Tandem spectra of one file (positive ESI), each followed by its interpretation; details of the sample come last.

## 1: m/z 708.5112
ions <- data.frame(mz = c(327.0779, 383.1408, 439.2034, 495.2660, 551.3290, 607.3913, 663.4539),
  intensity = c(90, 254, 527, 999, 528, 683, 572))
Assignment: Losses from the precursor: C2H7N to 663.4539. Tentative formulas, best first: C44H71NO4P+ (100% of fragment height). Retention time: 9.8 min.

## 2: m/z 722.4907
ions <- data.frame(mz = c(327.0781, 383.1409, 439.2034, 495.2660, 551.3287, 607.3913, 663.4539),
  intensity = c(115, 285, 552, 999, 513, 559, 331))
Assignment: Tentative formulas, best first: C44H69NO5P+ (100% of fragment height). Retention time: 9.8 min.

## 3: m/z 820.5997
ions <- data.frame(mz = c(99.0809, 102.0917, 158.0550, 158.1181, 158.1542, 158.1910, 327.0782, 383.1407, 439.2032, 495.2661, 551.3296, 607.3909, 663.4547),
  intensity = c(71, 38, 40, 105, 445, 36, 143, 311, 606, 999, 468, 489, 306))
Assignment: Low-mass fragments fit 158.1542 C9H20NO+, 158.1181 C8H16NO2+, 99.0809 C6H11O+. Retention time: 9.8 min.

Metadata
MS platform: Q Exactive
Method: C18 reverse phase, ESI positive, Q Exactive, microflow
Run type: blank
Title: 09182020 Mouse diet study microflow
Tags: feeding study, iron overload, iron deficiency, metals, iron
